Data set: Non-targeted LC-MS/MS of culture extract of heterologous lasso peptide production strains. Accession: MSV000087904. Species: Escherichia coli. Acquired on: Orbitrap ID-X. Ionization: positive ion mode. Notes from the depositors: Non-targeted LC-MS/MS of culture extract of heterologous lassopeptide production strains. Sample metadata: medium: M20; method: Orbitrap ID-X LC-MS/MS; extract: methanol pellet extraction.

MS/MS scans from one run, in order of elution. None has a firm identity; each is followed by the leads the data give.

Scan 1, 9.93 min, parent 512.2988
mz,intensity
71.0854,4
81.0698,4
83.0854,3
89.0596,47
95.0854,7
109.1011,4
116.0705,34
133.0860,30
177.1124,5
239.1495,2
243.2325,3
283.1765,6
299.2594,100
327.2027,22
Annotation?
Best ion formula, uncertain: C23H47NO9P+. This spectrum alone may not be enough to confirm it. (p = 0.50).
Peak assignments: 327.2027: C17H29NO5+• | 299.2594: C21H33N+• | 177.1124: C8H17O4+ | 133.0860: C6H13O3+ | 116.0705: C5H10NO2+ | 95.0854: C7H11+ | 89.0596: C4H9O2+

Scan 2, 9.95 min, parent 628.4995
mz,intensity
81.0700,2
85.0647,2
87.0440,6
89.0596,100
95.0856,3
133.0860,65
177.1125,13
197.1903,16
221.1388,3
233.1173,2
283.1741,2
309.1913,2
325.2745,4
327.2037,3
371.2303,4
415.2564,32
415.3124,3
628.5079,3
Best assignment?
[M+NH4]+ of C32H66O10; a weak lead is CCCCCCCCCCCCCCOCCOCCOCCOCCOCCOCCOCCOCCOCCO or something close to it. Likely class: Organooxygen compounds. (p = 0.64).
Peak assignments: 325.2745: C20H37O3+ | 197.1903: C13H25O+ | 177.1125: C8H17O4+ | 133.0860: C6H13O3+ | 89.0596: C4H9O2+ | 87.0440: C4H7O2+
Ranked candidates for C32H66O10 [M+NH4]+: CCCCCCCCCCCCCCOCCOCCOCCOCCOCCOCCOCCOCCOCCO: 0.64 | not listed: 0.36

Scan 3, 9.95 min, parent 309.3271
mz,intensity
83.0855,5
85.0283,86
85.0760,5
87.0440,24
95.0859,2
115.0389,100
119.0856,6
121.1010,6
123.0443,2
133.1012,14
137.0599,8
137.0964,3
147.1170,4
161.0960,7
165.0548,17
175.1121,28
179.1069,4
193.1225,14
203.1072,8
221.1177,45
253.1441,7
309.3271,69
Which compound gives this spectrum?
Small ions: 87.0440 C4H7O2+, 85.0760 C4H9N2+, 85.0283 C4H5O2+, 83.0855 C6H11+. Formula: undetermined. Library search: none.

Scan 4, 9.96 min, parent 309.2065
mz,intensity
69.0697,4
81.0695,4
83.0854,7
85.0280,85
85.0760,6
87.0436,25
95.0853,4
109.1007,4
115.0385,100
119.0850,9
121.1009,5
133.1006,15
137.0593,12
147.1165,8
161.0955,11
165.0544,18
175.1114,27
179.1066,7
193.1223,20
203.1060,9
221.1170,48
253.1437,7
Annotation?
C18H29O4+; most likely C18H28O4 as [M+H]+. No structure assigned. (p = 0.83).
Peak assignments: 253.1437: C14H21O4+ loss of C4H8 | 221.1170: C13H17O3+ loss of C5H12O | 193.1223: C12H17O2+ | 179.1066: C11H15O2+ | 175.1114: C12H15O+ | 165.0544: C9H9O3+ | 161.0955: C11H13O+ | 147.1165: C11H15+ | 137.0593: C8H9O2+ | 133.1006: C10H13+ | 121.1009: C9H13+ | 119.0850: C9H11+ | 115.0385: C5H7O3+ | 95.0853: C7H11+ | 87.0436: C4H7O2+ | 85.0280: C4H5O2+ | 83.0854: C6H11+ | 81.0695: C6H9+

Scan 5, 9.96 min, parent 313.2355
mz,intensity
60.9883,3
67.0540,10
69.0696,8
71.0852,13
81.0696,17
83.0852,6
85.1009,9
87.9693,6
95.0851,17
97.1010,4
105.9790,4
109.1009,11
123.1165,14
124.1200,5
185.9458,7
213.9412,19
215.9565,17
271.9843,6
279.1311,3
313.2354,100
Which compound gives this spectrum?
The ion is C16H34NaO4+. Likely class: Organooxygen compounds. This ion alone may not settle the call. (p = 0.94).
Peak assignments: 313.2354: precursor | 123.1165: C9H15+ | 109.1009: C8H13+ | 97.1010: C7H13+ | 95.0851: C7H11+ | 85.1009: C6H13+ | 83.0852: C6H11+ | 81.0696: C6H9+ | 71.0852: C5H11+ | 69.0696: C5H9+ | 67.0540: C5H7+

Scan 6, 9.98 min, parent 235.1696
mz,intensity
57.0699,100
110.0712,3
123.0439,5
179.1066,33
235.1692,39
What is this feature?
[M+H]+ of C15H22O2; best candidate, uncertain: 3,5-Ditert-butyl-4-hydroxybenzaldehyde, CC(C)(C)c1cc(C=O)cc(C(C)(C)C)c1O. (p = 0.56).
Peak assignments: 235.1692: precursor | 179.1066: C11H15O2+ loss of C4H8 | 123.0439: C7H7O2+ | 57.0699: C4H9+
Ranked candidates for C15H22O2 [M+H]+: 3,5-Ditert-butyl-4-hydroxybenzaldehyde, CC(C)(C)c1cc(C=O)cc(C(C)(C)C)c1O: 0.56 | 3,5-Di-tert-butylsalicylaldehyde, CC(C)(C)c1cc(C=O)c(O)c(C(C)(C)C)c1: 0.06 | not listed: 0.38

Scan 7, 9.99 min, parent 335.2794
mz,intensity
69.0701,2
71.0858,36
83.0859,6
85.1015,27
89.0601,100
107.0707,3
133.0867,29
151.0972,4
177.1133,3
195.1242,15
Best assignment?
[M+H]+ of C18H38O5; a weak lead is 2-[2-[2-(2-decoxyethoxy)ethoxy]ethoxy]ethanol, CCCCCCCCCCOCCOCCOCCOCCO or something close to it. Likely class: Organooxygen compounds. (p = 0.69).
Peak assignments: 85.1015: C6H13+ | 83.0859: C6H11+ | 71.0858: C5H11+
Ranked candidates for C18H38O5 [M+H]+: 2-[2-[2-(2-decoxyethoxy)ethoxy]ethoxy]ethanol, CCCCCCCCCCOCCOCCOCCOCCO: 0.69 | not listed: 0.31

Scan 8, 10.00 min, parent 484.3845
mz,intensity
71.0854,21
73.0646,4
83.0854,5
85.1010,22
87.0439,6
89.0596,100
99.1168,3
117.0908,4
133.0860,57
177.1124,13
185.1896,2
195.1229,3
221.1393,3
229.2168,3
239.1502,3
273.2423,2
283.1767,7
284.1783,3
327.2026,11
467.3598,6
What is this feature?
[M+NH4]+ of C24H50O8; a weak lead is CCCCCCCCCCOCCOCCOCCOCCOCCOCCOCCO or something close to it. Likely class: Organooxygen compounds. (p = 0.67).
Peak assignments: 177.1124: C8H17O4+ | 133.0860: C6H13O3+ | 117.0908: C6H13O2+ | 89.0596: C4H9O2+ | 87.0439: C4H7O2+ | 85.1010: C6H13+ | 83.0854: C6H11+ | 71.0854: C5H11+
Ranked candidates for C24H50O8 [M+NH4]+: CCCCCCCCCCOCCOCCOCCOCCOCCOCCOCCO: 0.67 | not listed: 0.33

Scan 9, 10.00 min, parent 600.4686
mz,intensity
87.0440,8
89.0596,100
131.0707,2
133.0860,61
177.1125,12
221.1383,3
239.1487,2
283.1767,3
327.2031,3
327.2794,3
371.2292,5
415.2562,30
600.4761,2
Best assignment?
Likely Polidocanol, CCCCCCCCCCCCOCCOCCOCCOCCOCCOCCOCCOCCOCCO or a close isomer (C30H62O10, [M+NH4]+). Likely class: Organooxygen compounds. (p = 0.86).
Peak assignments: 177.1125: C8H17O4+ | 133.0860: C6H13O3+ | 89.0596: C4H9O2+ | 87.0440: C4H7O2+
Ranked candidates for C30H62O10 [M+NH4]+: Polidocanol, CCCCCCCCCCCCOCCOCCOCCOCCOCCOCCOCCOCCOCCO: 0.86 | not listed: 0.14

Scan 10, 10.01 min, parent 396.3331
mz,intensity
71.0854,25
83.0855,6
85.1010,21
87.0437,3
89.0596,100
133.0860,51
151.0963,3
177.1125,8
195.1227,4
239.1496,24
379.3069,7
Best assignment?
[M+NH4]+ of C20H42O6; a weak lead is 2-[2-[2-[2-(2-decoxyethoxy)ethoxy]ethoxy]ethoxy]ethanol, CCCCCCCCCCOCCOCCOCCOCCOCCO or something close to it. Likely class: Organooxygen compounds. (p = 0.51).
Peak assignments: 239.1496: C10H23O6+ | 195.1227: C8H19O5+ | 177.1125: C8H17O4+ | 133.0860: C6H13O3+ | 89.0596: C4H9O2+ | 85.1010: C6H13+ | 83.0855: C6H11+ | 71.0854: C5H11+
Ranked candidates for C20H42O6 [M+NH4]+: 2-[2-[2-[2-(2-decoxyethoxy)ethoxy]ethoxy]ethoxy]ethanol, CCCCCCCCCCOCCOCCOCCOCCOCCO: 0.51 | CCCCC(C)CCCCOCCOCCOCCOCCOCCO: 0.06 | CCCCCCC(C)CCOCCOCCOCCOCCOCCO: 0.05 | CC(C)CCCCCCCOCCOCCOCCOCCOCCO: 0.04 | CCCCCC(C)CCCOCCOCCOCCOCCOCCO: 0.04 | not listed: 0.30

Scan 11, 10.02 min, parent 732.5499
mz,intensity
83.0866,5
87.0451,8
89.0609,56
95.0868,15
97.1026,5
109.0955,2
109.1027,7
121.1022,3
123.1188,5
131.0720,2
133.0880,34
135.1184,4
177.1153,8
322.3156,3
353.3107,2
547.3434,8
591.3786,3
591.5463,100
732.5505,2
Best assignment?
Best ion formula, uncertain: C36H78NO13+. A better scan would help confirm this.

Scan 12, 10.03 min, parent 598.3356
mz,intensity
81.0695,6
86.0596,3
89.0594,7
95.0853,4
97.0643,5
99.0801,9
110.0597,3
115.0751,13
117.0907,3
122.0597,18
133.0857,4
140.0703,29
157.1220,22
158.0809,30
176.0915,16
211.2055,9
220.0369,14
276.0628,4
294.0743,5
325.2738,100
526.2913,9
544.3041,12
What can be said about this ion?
Neutral losses: 3 H2O to 544.3041. Ranked ion formulas (unconfirmed): C27H53NO11P+, score 0.67; C32H49NNaO8+, score 0.26. Top candidate: [M+H]+ of C27H52NO11P. Assuming C27H53NO11P+: fragments: 544.3041 C27H47NO8P+, 526.2913 C27H45NO7P+, 325.2738 C20H37O3+, 294.0743 C10H17NO7P+, 276.0628 C10H15NO6P+, 220.0369 C7H11NO5P+, 211.2055 C14H27O+, 176.0915 C7H14NO4+, 158.0809 C7H12NO3+, 157.1220 C9H17O2+, 140.0703 C7H10NO2+, 133.0857 C6H13O3+, 122.0597 C7H8NO+, 115.0751 C6H11O2+, 99.0801 C6H11O+, 97.0643 C6H9O+, 89.0594 C4H9O2+, 81.0695 C6H9+. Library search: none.

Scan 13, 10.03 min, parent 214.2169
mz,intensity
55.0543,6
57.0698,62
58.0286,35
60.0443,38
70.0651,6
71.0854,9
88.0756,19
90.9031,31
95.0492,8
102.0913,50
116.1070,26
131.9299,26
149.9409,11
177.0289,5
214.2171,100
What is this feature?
[M+H]+ of C13H27NO; a weak lead is N-methyldodecanamide, CCCCCCCCCCCC(=O)NC or something close to it. Likely class: Fatty Acyls. (p = 0.51).
Peak assignments: 214.2171: precursor | 116.1070: C6H14NO+ loss of C7H14 | 102.0913: C5H12NO+ | 88.0756: C4H10NO+ | 71.0854: C5H11+ | 70.0651: C4H8N+ | 60.0443: C2H6NO+ | 58.0286: C2H4NO+ | 57.0698: C4H9+ | 55.0543: C4H7+
Ranked candidates for C13H27NO [M+H]+: N-methyldodecanamide, CCCCCCCCCCCC(=O)NC: 0.51 | Tridecanamide, CCCCCCCCCCCCC(N)=O: 0.09 | not listed: 0.40

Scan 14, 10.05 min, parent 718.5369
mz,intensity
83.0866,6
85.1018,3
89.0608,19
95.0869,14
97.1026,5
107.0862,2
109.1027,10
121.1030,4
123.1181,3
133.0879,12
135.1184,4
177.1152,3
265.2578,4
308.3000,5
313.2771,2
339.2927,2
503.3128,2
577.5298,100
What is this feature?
Best ion formula, uncertain: C39H77NO8P+. Likely class: Glycerophospholipids. A better scan would help confirm this. (p = 0.87).
Peak assignments: 577.5298: C34H74O4P+

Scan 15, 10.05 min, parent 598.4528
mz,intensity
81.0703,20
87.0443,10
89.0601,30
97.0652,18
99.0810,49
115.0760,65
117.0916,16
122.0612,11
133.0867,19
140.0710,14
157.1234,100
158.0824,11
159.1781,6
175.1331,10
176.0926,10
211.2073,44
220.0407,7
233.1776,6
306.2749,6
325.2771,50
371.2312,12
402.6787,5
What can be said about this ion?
Best ion formula, uncertain: C30H64NO10+. (p = 0.54).
Peak assignments: 325.2771: C23H35N+• | 175.1331: C9H19O3+ | 133.0867: C6H13O3+ | 117.0916: C6H13O2+ | 115.0760: C6H11O2+ | 99.0810: C6H11O+ | 97.0652: C6H9O+ | 89.0601: C4H9O2+ | 87.0443: C4H7O2+ | 81.0703: C6H9+

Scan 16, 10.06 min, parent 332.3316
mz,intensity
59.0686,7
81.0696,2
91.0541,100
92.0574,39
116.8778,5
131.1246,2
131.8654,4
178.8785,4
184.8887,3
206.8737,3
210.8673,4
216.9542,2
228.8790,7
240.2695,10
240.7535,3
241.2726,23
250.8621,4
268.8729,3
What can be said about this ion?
[M]+ of C23H42N; a weak lead is Benzyl-dimethyl-tetradecylammonium, CCCCCCCCCCCCCC[N+](C)(C)Cc1ccccc1 or something close to it. Likely class: Benzene and substituted derivatives. A better scan would help confirm this. (p = 0.56).
Peak assignments: 91.0541: C7H7+
Ranked candidates: Benzyl-dimethyl-tetradecylammonium, CCCCCCCCCCCCCC[N+](C)(C)Cc1ccccc1 as [M]+: 0.56 | Piptamine(antibiotic), CCCCCCCCCCCCCCCN(C)Cc1ccccc1 as [M+H]+: 0.05 | N-benzylhexadecan-1-amine, CCCCCCCCCCCCCCCCNCc1ccccc1 as [M+H]+: 0.03 | not listed: 0.36

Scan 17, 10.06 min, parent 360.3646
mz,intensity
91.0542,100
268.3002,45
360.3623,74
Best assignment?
The ion is C25H46N+. Likely class: Benzene and substituted derivatives. A better scan would help confirm this. (p = 0.93).
Peak assignments: 360.3623: precursor | 268.3002: C18H38N+ loss of C7H8 | 91.0542: C7H7+

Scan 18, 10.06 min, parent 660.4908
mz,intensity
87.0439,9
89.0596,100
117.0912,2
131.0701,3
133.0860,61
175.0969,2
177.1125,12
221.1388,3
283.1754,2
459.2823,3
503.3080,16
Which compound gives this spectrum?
[M+NH4]+ of C32H66O12; a weak lead is CCCCCCCCCCOCCOCCOCCOCCOCCOCCOCCOCCOCCOCCOCCO or something close to it. Likely class: Organooxygen compounds. (p = 0.52).
Peak assignments: 177.1125: C8H17O4+ | 133.0860: C6H13O3+ | 89.0596: C4H9O2+ | 87.0439: C4H7O2+
Ranked candidates for C32H66O12 [M+NH4]+: CCCCCCCCCCOCCOCCOCCOCCOCCOCCOCCOCCOCCOCCOCCO: 0.42 | not listed: 0.58

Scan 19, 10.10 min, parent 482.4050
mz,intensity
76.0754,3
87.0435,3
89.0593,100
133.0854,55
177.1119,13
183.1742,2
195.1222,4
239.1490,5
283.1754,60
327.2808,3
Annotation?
C25H56NO7+; most likely C25H52O7 as [M+NH4]+. No structure assigned. Likely class: Organooxygen compounds. (p = 0.88).
Peak assignments: 283.1754: C12H27O7+ | 239.1490: C10H23O6+ | 195.1222: C8H19O5+
Ranked candidates for C25H52O7 [M+NH4]+: CCCCCCCCCCCCCOCCOCCOCCOCCOCCOCCO: 0.27 | CCCCCCCCCCCC(C)OCCOCCOCCOCCOCCOCCO (in silico): 0.08 | not listed: 0.65

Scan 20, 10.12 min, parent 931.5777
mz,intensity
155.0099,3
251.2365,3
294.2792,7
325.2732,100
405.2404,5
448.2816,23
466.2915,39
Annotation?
Best ion formula, uncertain: C44H89N2O14P2+. Likely class: Glycerophospholipids. (p = 0.81).
Peak assignments: 466.2915: C22H45NO7P+ | 448.2816: C22H43NO6P+ | 325.2732: C20H37O3+ | 294.2792: C19H36NO+

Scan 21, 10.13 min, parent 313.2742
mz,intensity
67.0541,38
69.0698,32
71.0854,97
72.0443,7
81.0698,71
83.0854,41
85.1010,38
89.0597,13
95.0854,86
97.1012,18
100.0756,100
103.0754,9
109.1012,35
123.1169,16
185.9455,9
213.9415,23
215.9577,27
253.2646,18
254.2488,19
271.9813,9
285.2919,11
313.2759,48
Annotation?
The ion is C19H37O3+. Likely class: Glycerolipids. (p = 1.00).
Peak assignments: 313.2759: precursor | 123.1169: C9H15+ | 109.1012: C8H13+ | 103.0754: C5H11O2+ | 97.1012: C7H13+ | 95.0854: C7H11+ | 85.1010: C6H13+ | 83.0854: C6H11+ | 81.0698: C6H9+ | 71.0854: C5H11+ | 69.0698: C5H9+ | 67.0541: C5H7+

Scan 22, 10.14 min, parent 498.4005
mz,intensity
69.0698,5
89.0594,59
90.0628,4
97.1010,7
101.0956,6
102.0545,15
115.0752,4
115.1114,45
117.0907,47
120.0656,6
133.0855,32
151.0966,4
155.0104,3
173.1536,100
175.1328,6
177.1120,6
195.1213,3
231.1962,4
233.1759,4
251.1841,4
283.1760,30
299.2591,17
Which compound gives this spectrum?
C25H56NO8+; most likely C25H52O8 as [M+NH4]+. No structure assigned. Likely class: Organooxygen compounds. (p = 0.83).
Peak assignments: 283.1760: C12H27O7+ | 251.1841: C12H27O5+ | 231.1962: C13H27O3+ | 177.1120: C8H17O4+ | 175.1328: C9H19O3+ | 173.1536: C10H21O2+ | 151.0966: C6H15O4+ | 133.0855: C6H13O3+ | 117.0907: C6H13O2+ | 115.1114: C7H15O+ | 115.0752: C6H11O2+ | 101.0956: C6H13O+ | 97.1010: C7H13+ | 89.0594: C4H9O2+ | 69.0698: C5H9+
